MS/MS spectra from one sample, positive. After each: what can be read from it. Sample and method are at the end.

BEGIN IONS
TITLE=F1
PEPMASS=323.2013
109.0053 10 C2H6O3P+
137.0011 100 C3H6O4P+
138.0048 3
155.0114 17
211.0745 6 C7H16O5P+
END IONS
Likely butyl 3-dibutoxyphosphorylpropanoate, CCCCOC(=O)CCP(=O)(OCCCC)OCCCC (C15H31O5P, [M+H]+). Eluted at 6.4 min.
Ranked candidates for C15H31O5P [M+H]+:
butyl 3-dibutoxyphosphorylpropanoate, CCCCOC(=O)CCP(=O)(OCCCC)OCCCC: 0.72
none of these: 0.28

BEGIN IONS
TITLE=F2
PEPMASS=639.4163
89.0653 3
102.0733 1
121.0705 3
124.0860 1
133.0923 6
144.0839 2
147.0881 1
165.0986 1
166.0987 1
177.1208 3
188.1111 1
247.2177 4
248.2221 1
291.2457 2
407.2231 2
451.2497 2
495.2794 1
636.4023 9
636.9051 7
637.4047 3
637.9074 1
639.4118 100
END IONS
Ion formula probably C33H60NaO10+. This scan alone may not settle the call. Eluted at 7.0 min.

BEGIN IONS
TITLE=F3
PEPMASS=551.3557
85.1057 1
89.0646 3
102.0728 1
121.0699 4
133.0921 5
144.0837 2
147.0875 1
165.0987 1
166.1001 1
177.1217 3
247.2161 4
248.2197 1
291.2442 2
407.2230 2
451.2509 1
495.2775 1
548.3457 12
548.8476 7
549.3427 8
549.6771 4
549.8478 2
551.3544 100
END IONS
Ion formula probably C29H52NaO8+. This ion alone may not settle the call. Eluted at 7.0 min.

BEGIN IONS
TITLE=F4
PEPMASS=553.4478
71.0886 13
85.1056 17
89.0632 63
111.1190 6
131.0749 6
133.0894 100
134.0937 8
177.1169 43
178.1223 6
195.1329 6 C7H19N2O4+
221.1458 7
239.1632 6
289.1717 5
318.2195 6
327.2056 6 C14H31O8+
333.1987 6
340.2336 4 C15H34NO7+
362.2510 6
371.2353 6 C15H35N2O8+
372.2478 5
384.2616 5 C17H38NO8+
551.3724 51
END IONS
Ion formula probably C28H61N2O8+. This ion alone may not settle the call. Eluted at 7.3 min.

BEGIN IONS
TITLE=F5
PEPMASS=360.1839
105.0348 90 C7H5O+
106.0381 7
163.0766 100 C10H11O2+
164.0798 9
179.0024 4
197.0140 8
215.0246 12
END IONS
Ion formula probably C20H26NO5+. This ion alone may not settle the call. Eluted at 6.7 min.

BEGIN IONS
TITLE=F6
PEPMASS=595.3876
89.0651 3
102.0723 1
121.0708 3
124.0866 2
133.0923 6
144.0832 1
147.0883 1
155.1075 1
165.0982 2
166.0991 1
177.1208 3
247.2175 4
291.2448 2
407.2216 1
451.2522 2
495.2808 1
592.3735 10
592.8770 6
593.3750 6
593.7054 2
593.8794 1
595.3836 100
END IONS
Ion formula probably C31H56NaO9+. This scan alone may not settle the call. Eluted at 7.0 min.

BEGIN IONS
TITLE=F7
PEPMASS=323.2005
98.9854 16 H4O4P+
105.0353 6 C7H5O+
109.0064 13 C2H6O3P+
110.9842 11 CH4O4P+
137.0005 100 C3H6O4P+
138.9803 21 C2H4O5P+
155.0108 12 C3H8O5P+
156.9911 27
179.0081 4
195.0757 4
211.0744 6 C7H16O5P+
215.0215 7
223.0810 5
END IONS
Ion C15H32O5P+, likely [M+H]+ of C15H31O5P; structure open. Eluted at 6.5 min.
Ranked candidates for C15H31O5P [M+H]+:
butyl 3-dibutoxyphosphorylpropanoate, CCCCOC(=O)CCP(=O)(OCCCC)OCCCC: 0.35
butyl 2-dibutoxyphosphorylpropanoate, CCCCOC(=O)C(C)P(=O)(OCCCC)OCCCC: 0.07
none of these: 0.58

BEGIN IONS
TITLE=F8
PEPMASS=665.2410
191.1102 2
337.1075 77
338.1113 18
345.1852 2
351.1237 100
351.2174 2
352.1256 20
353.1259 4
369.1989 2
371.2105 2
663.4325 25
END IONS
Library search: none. Ranked ion formulas (unconfirmed): C36H43O8P2+, score 0.14. Eluted at 6.4 min.

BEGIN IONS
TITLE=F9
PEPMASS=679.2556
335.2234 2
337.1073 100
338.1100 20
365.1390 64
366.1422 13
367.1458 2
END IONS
Ion formula probably C38H40NaO10+. This ion alone may not settle the call. Eluted at 6.6 min.

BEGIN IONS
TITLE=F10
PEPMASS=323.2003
109.0065 11 C2H6O3P+
137.0008 100 C3H6O4P+
138.0044 3
155.0115 14
195.0803 2
197.0133 2
211.0746 4 C7H16O5P+
215.0249 3
223.0788 4
END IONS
Likely butyl 3-dibutoxyphosphorylpropanoate, CCCCOC(=O)CCP(=O)(OCCCC)OCCCC (C15H31O5P, [M+H]+). Eluted at 6.5 min.
Ranked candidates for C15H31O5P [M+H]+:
butyl 3-dibutoxyphosphorylpropanoate, CCCCOC(=O)CCP(=O)(OCCCC)OCCCC: 0.71
none of these: 0.29

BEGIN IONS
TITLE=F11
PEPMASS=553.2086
105.0344 7 C7H5O+
106.0520 1
125.0977 1
149.0606 38 C9H9O2+
150.0666 3
163.0763 5 C10H11O2+
164.0823 1
177.1114 1
193.0889 3
233.0780 1
333.0463 1
333.0959 21
334.1008 6
361.1270 2
431.1709 15
432.1746 3
433.1831 1
503.1443 2
550.3243 1
551.3629 1
553.2086 100 C28H34NaO10+ (precursor)
END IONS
Ion C28H34NaO10+, likely [M+Na]+ of C28H34O10; structure open. Eluted at 6.8 min.
Ranked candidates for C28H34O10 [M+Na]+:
bis[2-(2-benzoyloxyethoxy)ethyl] hexanedioate, O=C(CCCCC(=O)OCCOCCOC(=O)c1ccccc1)OCCOCCOC(=O)c1ccccc1: 0.07
O=C(CCC(=O)OCCOCCOC(=O)c1ccccc1)OCCCOCCCOC(=O)c1ccccc1 (in silico): 0.04
none of these: 0.89

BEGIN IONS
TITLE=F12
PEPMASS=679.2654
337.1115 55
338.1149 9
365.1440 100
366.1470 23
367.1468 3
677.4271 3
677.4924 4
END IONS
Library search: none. Ranked ion formulas (unconfirmed): C33H43O15+, score 0.13. Eluted at 8.2 min.

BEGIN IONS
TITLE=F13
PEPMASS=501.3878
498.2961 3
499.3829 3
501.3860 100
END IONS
Ion formula probably C30H54NaO4+. This ion alone may not settle the call. Eluted at 8.2 min.

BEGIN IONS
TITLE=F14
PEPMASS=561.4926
89.0613 4
105.0370 5
109.1021 5 C8H13+
121.0661 5 C8H9O+
125.0962 5 C8H13O+
133.0901 7
135.1180 5 C10H15+
137.0972 4 C9H13O+
163.0769 7 C10H11O2+
165.1658 4 C12H21+
291.2370 4
307.2665 10 C20H35O2+
321.2814 9 C21H37O2+
405.3721 8 C27H49O2+
419.3908 9 C28H51O2+
449.3683 6 C28H49O4+
463.3762 6 C29H51O4+ loss of C7H14
543.4803 11 C36H63O3+ loss of H2O
544.4808 6
559.1936 5
559.3836 21
561.4919 100 C36H65O4+ (precursor)
END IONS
Composition C36H65O4+; not identified further. This scan alone may not settle the call. Eluted at 6.8 min.

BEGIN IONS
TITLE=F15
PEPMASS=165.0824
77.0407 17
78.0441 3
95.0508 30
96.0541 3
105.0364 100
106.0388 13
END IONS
Ion formula probably C10H11O2+. What was isolated is the M+2 isotope of that ion. Eluted at 6.8 min.

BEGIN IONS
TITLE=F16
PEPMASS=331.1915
105.0354 24 C7H5O+
149.0604 100 C9H9O2+
150.0640 15
163.0787 3
215.0264 4
END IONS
Tentatively 2-(2-heptoxyethoxy)ethyl benzoate, CCCCCCCOCCOCCOC(=O)c1ccccc1 (C18H28O4, [M+Na]+). Eluted at 6.5 min.
Ranked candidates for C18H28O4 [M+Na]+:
2-(2-heptoxyethoxy)ethyl benzoate, CCCCCCCOCCOCCOC(=O)c1ccccc1: 0.58
none of these: 0.42

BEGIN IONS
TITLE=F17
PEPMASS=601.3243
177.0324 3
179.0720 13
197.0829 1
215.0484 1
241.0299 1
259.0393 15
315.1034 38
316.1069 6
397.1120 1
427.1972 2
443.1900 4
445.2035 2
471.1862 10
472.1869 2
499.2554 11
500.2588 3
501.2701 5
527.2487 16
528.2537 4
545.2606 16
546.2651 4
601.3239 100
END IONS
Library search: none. Ranked ion formulas (unconfirmed): C30H49O12+, score 0.30. Losses from the precursor: C4H8 to 545.2606. Eluted at 8.2 min.

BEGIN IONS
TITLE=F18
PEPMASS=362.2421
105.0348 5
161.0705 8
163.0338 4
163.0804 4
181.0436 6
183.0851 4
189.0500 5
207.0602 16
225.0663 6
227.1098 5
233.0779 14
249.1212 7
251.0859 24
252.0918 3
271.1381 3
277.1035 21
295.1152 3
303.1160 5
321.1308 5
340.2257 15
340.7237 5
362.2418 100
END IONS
Probably not a sample metabolite as such: calcium adduct ion, CaC17H39N2OCl+. Eluted at 7.4 min.

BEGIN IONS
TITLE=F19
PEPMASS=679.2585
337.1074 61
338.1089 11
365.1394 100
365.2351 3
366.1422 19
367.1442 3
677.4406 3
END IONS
Ion formula probably C38H40NaO10+. This ion alone may not settle the call. Eluted at 6.2 min.

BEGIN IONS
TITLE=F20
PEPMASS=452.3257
105.0351 26 C7H5O+
107.0711 12 C4H11O3+
111.0457 18 C6H7O2+
155.0714 100 C8H11O3+
157.0855 13 C8H13O3+
163.1329 37 C8H19O3+
217.1081 11 C10H17O5+
317.1935 19
331.1541 39
449.2921 30
450.2941 13
END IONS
Tentatively Bis[2-(2-butoxyethoxy)ethyl] hexandioate, CCCCOCCOCCOC(=O)CCCCC(=O)OCCOCCOCCCC (C22H42O8, [M+NH4]+). Eluted at 6.7 min.
Ranked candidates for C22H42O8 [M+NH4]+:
Bis[2-(2-butoxyethoxy)ethyl] hexandioate, CCCCOCCOCCOC(=O)CCCCC(=O)OCCOCCOCCCC: 0.54
bis[2-(2-butoxyethoxy)ethyl] 3-methylpentanedioate, CCCCOCCOCCOC(=O)CC(C)CC(=O)OCCOCCOCCCC: 0.06
bis[2-[2-(2-methylpropoxy)ethoxy]ethyl] hexanedioate, CC(C)COCCOCCOC(=O)CCCCC(=O)OCCOCCOCC(C)C: 0.03
none of these: 0.37

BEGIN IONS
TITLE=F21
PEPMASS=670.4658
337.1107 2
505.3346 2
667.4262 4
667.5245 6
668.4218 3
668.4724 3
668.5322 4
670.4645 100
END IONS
Ion formula probably C38H65NNaO7+. This ion alone may not settle the call. Eluted at 8.7 min.

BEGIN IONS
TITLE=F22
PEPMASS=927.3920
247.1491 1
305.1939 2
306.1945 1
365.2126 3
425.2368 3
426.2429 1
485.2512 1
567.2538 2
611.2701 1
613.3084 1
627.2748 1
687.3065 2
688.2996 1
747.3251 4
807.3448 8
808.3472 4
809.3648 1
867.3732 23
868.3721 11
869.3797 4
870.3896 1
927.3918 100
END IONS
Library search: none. No formula scored well. Losses from the precursor: C2H4O2 to 867.3732, C6H12O6 to 747.3251. Eluted at 5.9 min.

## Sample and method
Sample origin: Homo sapiens
Acquired on: maXis
Preparation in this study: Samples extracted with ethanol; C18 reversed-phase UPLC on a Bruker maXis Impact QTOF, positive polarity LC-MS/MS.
Clinical group: healthy late preterm infant
Method: C18 RP-UPLC maXis Impact positive mode
Material: skin swab
Repository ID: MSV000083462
